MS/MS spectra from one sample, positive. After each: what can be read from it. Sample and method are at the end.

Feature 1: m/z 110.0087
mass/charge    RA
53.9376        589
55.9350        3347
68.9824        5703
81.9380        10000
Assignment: Likely inorganic or metal-containing ion. (p = 0.80).

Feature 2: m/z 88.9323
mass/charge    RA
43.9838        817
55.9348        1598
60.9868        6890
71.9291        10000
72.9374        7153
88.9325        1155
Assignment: Likely inorganic or metal-containing ion. (p = 0.80).

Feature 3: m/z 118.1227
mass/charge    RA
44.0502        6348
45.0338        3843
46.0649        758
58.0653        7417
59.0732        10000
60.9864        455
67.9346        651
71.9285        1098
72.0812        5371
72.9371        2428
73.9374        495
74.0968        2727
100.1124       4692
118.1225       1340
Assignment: Likely N,N-Diethylethanolamine, CCN(CC)CCO (C6H15NO, [M+H]+). Class: Organonitrogen compounds. (p = 0.79).
Candidates for C6H15NO [M+H]+, with the chance of each: N,N-Diethylethanolamine, CCN(CC)CCO 0.79; none of these 0.21
Annotated peaks: 44.0502 C2H6N+ loss of C4H10O; 45.0338 C2H5O+ loss of C4H11N; 46.0649 C2H8N+ loss of C4H8O; 58.0653 C3H8N+ loss of C3H8O; 72.0812 C4H10N+ loss of C2H6O; 74.0968 C4H12N+ loss of C2H4O; 100.1124 C6H14N+ loss of H2O; 118.1225 C6H16NO+ (precursor)

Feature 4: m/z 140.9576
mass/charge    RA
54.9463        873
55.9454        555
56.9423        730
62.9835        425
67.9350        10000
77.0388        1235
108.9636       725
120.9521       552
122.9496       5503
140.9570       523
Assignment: Likely inorganic or metal-containing ion. (p = 0.80).

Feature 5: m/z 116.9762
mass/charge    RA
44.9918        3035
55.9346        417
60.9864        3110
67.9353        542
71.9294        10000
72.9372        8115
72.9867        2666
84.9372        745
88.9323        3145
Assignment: Likely inorganic or metal-containing ion. (p = 0.80).

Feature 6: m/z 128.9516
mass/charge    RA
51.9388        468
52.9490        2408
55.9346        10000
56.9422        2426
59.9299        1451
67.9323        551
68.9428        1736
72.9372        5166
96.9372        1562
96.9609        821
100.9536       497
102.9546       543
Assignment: Likely inorganic or metal-containing ion. (p = 0.80).

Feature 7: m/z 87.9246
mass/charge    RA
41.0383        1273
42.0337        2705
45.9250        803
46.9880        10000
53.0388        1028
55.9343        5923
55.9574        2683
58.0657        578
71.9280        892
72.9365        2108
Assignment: Likely inorganic or metal-containing ion. (p = 0.80).

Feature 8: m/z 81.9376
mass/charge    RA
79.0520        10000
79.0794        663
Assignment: Likely inorganic or metal-containing ion. This scan alone may not settle the call. (p = 0.77).

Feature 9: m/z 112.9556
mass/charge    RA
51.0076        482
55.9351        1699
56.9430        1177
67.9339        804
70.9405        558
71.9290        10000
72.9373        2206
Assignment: Likely inorganic or metal-containing ion. (p = 0.80).

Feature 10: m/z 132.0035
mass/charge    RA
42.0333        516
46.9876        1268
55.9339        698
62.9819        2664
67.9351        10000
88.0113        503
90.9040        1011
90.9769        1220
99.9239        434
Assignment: Likely inorganic or metal-containing ion. (p = 0.80).

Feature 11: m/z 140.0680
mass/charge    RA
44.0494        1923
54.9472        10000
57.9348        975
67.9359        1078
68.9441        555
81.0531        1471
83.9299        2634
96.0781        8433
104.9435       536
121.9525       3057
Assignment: Mass differences fit CO2 to 96.0781. Low-mass fragments fit 44.0494 C2H6N+.

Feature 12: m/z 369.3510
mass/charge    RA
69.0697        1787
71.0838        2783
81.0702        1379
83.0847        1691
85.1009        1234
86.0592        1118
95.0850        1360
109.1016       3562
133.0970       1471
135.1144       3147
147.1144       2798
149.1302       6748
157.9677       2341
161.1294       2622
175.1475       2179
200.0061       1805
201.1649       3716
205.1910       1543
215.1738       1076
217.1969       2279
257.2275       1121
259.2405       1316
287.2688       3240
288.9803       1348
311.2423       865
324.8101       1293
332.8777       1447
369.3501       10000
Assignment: The ion is C27H45+. Some main peaks are unassigned, so the spectrum may be mixed.

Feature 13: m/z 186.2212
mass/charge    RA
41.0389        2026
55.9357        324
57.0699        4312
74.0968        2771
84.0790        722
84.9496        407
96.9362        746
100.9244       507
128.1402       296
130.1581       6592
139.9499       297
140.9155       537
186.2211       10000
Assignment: Ion formula probably C12H28N+. This spectrum alone may not be enough to confirm it. (p = 0.84).
Annotated peaks: 41.0389 C3H5+; 57.0699 C4H9+; 74.0968 C4H12N+; 130.1581 C8H20N+ loss of C4H8; 186.2211 C12H28N+ (precursor)

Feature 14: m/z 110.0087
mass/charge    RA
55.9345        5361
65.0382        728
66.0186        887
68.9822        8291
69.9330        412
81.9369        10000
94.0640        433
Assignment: Likely inorganic or metal-containing ion. (p = 0.80).

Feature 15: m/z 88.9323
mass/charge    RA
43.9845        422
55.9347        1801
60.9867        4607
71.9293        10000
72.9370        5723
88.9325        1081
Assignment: Likely inorganic or metal-containing ion. (p = 0.80).

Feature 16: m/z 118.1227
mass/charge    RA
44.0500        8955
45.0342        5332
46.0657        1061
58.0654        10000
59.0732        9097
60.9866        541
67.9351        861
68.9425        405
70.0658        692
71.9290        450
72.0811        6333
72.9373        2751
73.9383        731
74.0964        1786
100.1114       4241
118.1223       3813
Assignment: Likely N,N-Diethylethanolamine, CCN(CC)CCO (C6H15NO, [M+H]+). Class: Organonitrogen compounds. (p = 0.79).
Candidates for C6H15NO [M+H]+, with the chance of each: N,N-Diethylethanolamine, CCN(CC)CCO 0.79; none of these 0.21
Annotated peaks: 44.0500 C2H6N+ loss of C4H10O; 45.0342 C2H5O+ loss of C4H11N; 46.0657 C2H8N+ loss of C4H8O; 58.0654 C3H8N+ loss of C3H8O; 70.0658 C4H8N+ loss of C2H8O; 72.0811 C4H10N+ loss of C2H6O; 74.0964 C4H12N+ loss of C2H4O; 100.1114 C6H14N+ loss of H2O; 118.1223 C6H16NO+ (precursor)

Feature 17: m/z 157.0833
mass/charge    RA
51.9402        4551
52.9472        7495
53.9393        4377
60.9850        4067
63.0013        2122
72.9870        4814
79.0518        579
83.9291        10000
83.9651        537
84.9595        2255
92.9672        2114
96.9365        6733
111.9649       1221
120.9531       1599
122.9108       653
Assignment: Likely inorganic or metal-containing ion. (p = 0.80).

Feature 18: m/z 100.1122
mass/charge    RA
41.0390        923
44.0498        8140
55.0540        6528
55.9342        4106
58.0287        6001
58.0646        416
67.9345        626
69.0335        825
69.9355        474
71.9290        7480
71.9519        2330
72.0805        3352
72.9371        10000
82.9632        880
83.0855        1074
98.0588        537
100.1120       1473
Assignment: Ion C6H14N+, likely [M+H]+ of C6H13N; structure open. Some main peaks are unassigned, so the spectrum may be mixed.

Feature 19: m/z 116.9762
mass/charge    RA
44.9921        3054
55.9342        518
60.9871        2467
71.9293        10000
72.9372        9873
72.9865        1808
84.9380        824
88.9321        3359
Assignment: Likely inorganic or metal-containing ion. (p = 0.80).

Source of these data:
Organism: Homo sapiens
Acquired on: 6545 Q-TOF LC/MS
Title: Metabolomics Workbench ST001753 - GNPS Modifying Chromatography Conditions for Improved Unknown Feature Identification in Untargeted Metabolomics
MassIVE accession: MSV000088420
